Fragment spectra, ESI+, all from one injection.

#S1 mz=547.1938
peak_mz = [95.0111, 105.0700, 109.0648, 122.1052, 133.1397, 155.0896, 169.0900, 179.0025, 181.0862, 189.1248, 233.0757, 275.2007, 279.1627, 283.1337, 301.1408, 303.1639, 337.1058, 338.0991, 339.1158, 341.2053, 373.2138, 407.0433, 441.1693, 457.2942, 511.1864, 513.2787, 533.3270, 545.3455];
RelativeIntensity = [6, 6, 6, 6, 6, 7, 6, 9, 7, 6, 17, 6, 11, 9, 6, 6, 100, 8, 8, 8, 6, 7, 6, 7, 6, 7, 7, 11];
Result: Low-mass fragments fit 109.0648 C7H9O+, 105.0700 C8H9+. No formula scored well. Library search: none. Eluted at 287 s.

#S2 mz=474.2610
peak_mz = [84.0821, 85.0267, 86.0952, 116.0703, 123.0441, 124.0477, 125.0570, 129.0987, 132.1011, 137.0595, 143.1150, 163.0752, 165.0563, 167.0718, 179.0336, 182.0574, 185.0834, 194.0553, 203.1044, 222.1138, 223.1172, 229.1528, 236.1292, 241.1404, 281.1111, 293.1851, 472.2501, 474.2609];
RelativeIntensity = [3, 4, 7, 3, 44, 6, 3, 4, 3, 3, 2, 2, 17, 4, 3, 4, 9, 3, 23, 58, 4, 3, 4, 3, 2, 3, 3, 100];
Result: Ion formula probably C25H36N3O6+. Confidence 0.68. Eluted at 161 s.
Peak assignments: 116.0703: C5H10NO2+; 123.0441: C7H7O2+; 132.1011: C6H14NO2+; 137.0595: C8H9O2+; 165.0563: C12H7N+•; 179.0336: C9H7O4+; 185.0834: C12H11NO+•; 194.0553: C8H8N3O3+; 203.1044: C11H13N3O+•; 293.1851: C16H25N2O3+; 474.2609: C25H36N3O6+ precursor

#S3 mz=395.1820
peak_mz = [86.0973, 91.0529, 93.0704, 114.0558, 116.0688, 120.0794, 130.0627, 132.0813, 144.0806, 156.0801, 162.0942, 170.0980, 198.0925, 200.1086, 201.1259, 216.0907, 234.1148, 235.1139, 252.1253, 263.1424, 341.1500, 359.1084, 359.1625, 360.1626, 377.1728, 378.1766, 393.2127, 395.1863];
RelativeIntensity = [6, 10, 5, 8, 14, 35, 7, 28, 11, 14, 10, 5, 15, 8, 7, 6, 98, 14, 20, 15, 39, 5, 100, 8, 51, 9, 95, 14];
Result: Composition C19H27N2O7+; not identified further. A better scan would help confirm this. Eluted at 163 s.

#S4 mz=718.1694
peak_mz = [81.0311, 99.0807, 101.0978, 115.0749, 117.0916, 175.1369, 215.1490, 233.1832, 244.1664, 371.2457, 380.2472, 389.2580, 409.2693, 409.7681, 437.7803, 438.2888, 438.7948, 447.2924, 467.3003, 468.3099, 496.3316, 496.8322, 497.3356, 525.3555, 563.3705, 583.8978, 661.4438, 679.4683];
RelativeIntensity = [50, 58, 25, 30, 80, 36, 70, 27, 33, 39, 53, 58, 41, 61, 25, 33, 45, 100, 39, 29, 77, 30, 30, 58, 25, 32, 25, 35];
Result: Low-mass fragments fit 115.0749 C6H11O2+, 99.0807 C6H11O+. No formula scored well. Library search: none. Eluted at 572 s.

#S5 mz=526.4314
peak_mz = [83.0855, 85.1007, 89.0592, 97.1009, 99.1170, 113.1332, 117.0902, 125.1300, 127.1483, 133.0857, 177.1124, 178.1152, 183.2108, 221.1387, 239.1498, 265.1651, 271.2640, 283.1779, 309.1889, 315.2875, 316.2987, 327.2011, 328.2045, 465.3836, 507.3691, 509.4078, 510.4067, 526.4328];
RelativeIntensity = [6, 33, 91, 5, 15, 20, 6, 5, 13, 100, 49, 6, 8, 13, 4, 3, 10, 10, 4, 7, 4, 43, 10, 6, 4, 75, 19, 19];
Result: Ion C27H60NO8+, likely [M+NH4]+ of C27H56O8; structure open. Likely class: Organooxygen compounds. Confidence 0.90. Eluted at 358 s.
Peak assignments: 83.0855: C6H11+; 85.1007: C6H13+; 97.1009: C7H13+; 99.1170: C7H15+; 113.1332: C8H17+; 117.0902: C6H13O2+; 127.1483: C9H19+; 183.2108: C13H27+; 327.2011: C14H31O8+; 526.4328: C27H60NO8+ precursor
Candidates for C27H56O8 [M+NH4]+, with the chance of each: CCCCCCCCCCCCCOCCOCCOCCOCCOCCOCCOCCO (0.23); CC(C)CCCCCCCCCCOCCOCCOCCOCCOCCOCCOCCO (0.16); not listed (0.61)

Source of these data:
Organism: Homo sapiens
MS platform: maXis
Treatment: antibiotic use within <1 week
Clinical group: born by C-section
Material: stool
Extract: 90% EtOH
Project: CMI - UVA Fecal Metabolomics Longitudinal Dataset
